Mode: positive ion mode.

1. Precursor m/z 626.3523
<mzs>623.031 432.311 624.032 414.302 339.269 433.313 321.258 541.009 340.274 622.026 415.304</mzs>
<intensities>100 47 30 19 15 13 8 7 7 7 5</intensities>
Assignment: Likely formula C32H51NO11 ([M+H]+, ion C32H52NO11+). Much of the strong signal is not assigned to this ion. It comes off at 320 s.

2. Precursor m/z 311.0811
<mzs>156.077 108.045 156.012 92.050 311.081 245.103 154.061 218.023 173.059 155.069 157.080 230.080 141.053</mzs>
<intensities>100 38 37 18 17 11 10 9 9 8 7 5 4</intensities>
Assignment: Likely Sulfadimethoxine, COc1cc(NS(=O)(=O)c2ccc(N)cc2)nc(OC)n1 (C12H14N4O4S, [M+H]+). It comes off at 265 s.
Annotated peaks: 92.050: C6H6N+ (piece *c1ccc(N)cc1); 108.045: C6H6NO+; 154.061: C6H8N3O2+ (piece *Nc1cc(OC)nc(OC)n1); 156.012: C6H6NO2S+ (piece *S(=O)(=O)c1ccc(N)cc1); 156.077: C6H10N3O2+ (piece *Nc1cc(OC)nc(OC)n1); 218.023: C6H8N3O4S+ (piece *S(=O)(=O)Nc1cc(OC)nc(OC)n1); 245.103: C12H13N4O2+ (loss of H2O2S); 311.081: C12H15N4O4S+ precursor
Ranked candidates for C12H14N4O4S [M+H]+: 0.79 Sulfadimethoxine, COc1cc(NS(=O)(=O)c2ccc(N)cc2)nc(OC)n1; 0.09 sulphamoprine, COc1cc(OC)nc(NS(=O)(=O)c2ccc(N)cc2)n1; 0.05 Sulfadoxine, COc1ncnc(NS(=O)(=O)c2ccc(N)cc2)c1OC; 0.07 other

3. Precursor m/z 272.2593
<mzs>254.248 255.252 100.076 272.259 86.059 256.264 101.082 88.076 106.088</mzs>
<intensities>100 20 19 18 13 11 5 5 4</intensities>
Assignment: Likely formula C16H33NO2 ([M+H]+, ion C16H34NO2+). It comes off at 353 s.
Annotated peaks: 86.059: C4H8NO+; 88.076: C4H10NO+; 100.076: C5H10NO+; 254.248: C16H32NO+ (loss of H2O); 272.259: C16H34NO2+ precursor
Ranked candidates for C16H33NO2 [M+H]+: 0.11 CCCCCCCCCCCCN1CCOC(O)C1 (in silico); 0.89 other

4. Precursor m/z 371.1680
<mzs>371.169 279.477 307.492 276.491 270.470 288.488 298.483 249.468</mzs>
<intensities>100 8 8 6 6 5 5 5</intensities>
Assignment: Tentative composition C16H28NaO8+. This ion alone may not settle the call. It comes off at 273 s.

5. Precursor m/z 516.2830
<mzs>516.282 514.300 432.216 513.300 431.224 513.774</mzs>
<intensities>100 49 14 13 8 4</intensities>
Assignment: Tentative composition C22H46NO10S+. This scan alone may not settle the call. It comes off at 267 s.

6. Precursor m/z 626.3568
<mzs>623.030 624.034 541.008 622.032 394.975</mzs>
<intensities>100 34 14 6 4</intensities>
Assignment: The ion is C32H52NO11+. Much of the strong signal is not assigned to this ion. It comes off at 293 s.

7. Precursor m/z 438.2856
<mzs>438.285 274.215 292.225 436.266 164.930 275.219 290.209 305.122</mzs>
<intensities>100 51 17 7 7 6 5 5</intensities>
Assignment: Tentative composition C24H40NO6+. It comes off at 286 s.

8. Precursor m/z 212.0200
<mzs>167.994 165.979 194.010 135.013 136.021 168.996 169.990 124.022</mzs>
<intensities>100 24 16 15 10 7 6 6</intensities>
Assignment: Likely 2-(1,3-benzothiazol-2-ylsulfanyl)ethanol, OCCSc1nc2ccccc2s1 (C9H9NOS2, [M+H]+). Likely class: Benzothiazoles. It comes off at 291 s.
Annotated peaks: 124.022: C6H6NS+ (loss of C3H4OS); 135.013: C7H5NS+•; 136.021: C7H6NS+ (piece *c1nc2ccccc2s1); 165.979: C7H4NS2+ (loss of C2H6O); 167.994: C7H6NS2+ (loss of C2H4O); 194.010: C9H8NS2+ (loss of H2O)
Ranked candidates for C9H9NOS2 [M+H]+: 0.73 2-(1,3-benzothiazol-2-ylsulfanyl)ethanol, OCCSc1nc2ccccc2s1; 0.03 1-(1,3-benzothiazol-2-ylsulfanyl)ethanol, CC(O)Sc1nc2ccccc2s1; 0.03 2-(2,1-benzothiazol-3-ylsulfanyl)ethanol, OCCSc1snc2ccccc12; 0.21 other

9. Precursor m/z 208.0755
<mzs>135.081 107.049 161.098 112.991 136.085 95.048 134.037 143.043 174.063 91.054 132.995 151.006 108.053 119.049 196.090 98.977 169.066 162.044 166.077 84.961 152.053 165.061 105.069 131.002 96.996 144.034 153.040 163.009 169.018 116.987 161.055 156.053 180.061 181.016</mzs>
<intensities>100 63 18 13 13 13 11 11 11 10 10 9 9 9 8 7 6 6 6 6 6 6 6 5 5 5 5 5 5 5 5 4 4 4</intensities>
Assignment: Low-mass fragments fit 107.049 C7H7O+. No formula scored well. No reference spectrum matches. It comes off at 288 s.

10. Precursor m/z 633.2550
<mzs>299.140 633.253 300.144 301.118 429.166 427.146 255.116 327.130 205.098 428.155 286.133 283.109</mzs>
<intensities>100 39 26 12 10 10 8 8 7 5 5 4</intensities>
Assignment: Tentative composition C33H37N4O9+. It comes off at 347 s.
Annotated peaks: 205.098: C11H13N2O2+; 283.109: C16H15N2O3+; 286.133: C19H16N3+; 299.140: C17H19N2O3+; 301.118: C16H17N2O4+; 327.130: C13H19N4O6+; 427.146: C17H23N4O9+; 429.166: C22H25N2O7+; 633.253: C33H37N4O9+ precursor

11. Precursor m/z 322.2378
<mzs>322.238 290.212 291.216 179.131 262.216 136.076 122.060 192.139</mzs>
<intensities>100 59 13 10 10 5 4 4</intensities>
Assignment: Tentatively methyl 12-(5-hydroxy-6-methyl-2-pyridinyl)dodecanoate, COC(=O)CCCCCCCCCCCc1ccc(O)c(C)n1 or a related isomer (C19H31NO3, [M+H]+). It comes off at 319 s.
Annotated peaks: 122.060: C7H8NO+; 136.076: C8H10NO+; 179.131: C11H17NO+•; 192.139: C12H18NO+; 262.216: C17H28NO+ (loss of C2H4O2); 290.212: C18H28NO2+ (loss of CH4O); 322.238: C19H32NO3+ precursor
Ranked candidates for C19H31NO3 [M+H]+: 0.27 methyl 12-(5-hydroxy-6-methyl-2-pyridinyl)dodecanoate, COC(=O)CCCCCCCCCCCc1ccc(O)c(C)n1; 0.73 other

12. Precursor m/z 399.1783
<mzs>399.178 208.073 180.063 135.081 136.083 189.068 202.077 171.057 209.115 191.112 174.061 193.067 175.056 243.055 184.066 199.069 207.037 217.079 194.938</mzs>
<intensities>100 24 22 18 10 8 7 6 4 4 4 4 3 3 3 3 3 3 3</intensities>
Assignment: Likely Bisphenol A bis(2,3-dihydroxypropyl) ether, CC(C)(c1ccc(OCC(O)CO)cc1)c1ccc(OCC(O)CO)cc1 (C21H28O6, [M+Na]+). Likely class: Benzene and substituted derivatives. It comes off at 288 s.
Annotated peaks: 135.081: C9H11O+; 208.073: C11H12O4+•; 209.115: C10H18NaO3+; 399.178: C21H28NaO6+ precursor
Ranked candidates for C21H28O6 [M+Na]+: 0.78 Bisphenol A bis(2,3-dihydroxypropyl) ether, CC(C)(c1ccc(OCC(O)CO)cc1)c1ccc(OCC(O)CO)cc1; 0.22 other

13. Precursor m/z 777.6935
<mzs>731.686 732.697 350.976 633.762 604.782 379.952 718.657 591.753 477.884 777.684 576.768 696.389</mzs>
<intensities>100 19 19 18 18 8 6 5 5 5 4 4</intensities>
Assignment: The ion is C47H94NaO6+. It comes off at 314 s.

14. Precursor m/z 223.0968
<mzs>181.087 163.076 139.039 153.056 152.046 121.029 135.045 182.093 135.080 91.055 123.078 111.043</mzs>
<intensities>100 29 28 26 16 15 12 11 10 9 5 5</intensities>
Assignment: The ion is C12H15O4+. It comes off at 312 s.
Annotated peaks: 91.055: C7H7+; 111.043: C6H7O2+; 121.029: C7H5O2+; 135.045: C8H7O2+ (loss of C4H8O2); 135.080: C9H11O+ (loss of C3H4O3); 139.039: C7H7O3+ (loss of C5H8O); 153.056: C8H9O3+ (loss of C4H6O); 163.076: C10H11O2+ (loss of C2H4O2); 181.087: C10H13O3+ (loss of C2H2O)
Ranked candidates for C12H16O5 [M+H-H2O]+: 0.30 CMPF, CCCc1oc(CCC(=O)O)c(C(=O)O)c1C; 0.70 other

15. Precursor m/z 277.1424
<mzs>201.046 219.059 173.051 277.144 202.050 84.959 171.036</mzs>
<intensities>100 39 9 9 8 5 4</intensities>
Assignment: Tentative composition C14H22NaO4+. This ion alone may not settle the call. Much of the strong signal is not assigned to this ion. It comes off at 334 s.

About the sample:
Species: Homo sapiens
MS platform: maXis
Preparation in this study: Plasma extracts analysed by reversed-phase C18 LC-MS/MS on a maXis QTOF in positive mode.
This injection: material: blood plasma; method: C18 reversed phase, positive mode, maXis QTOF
Study: ONR - Human-Plasma - QTOF
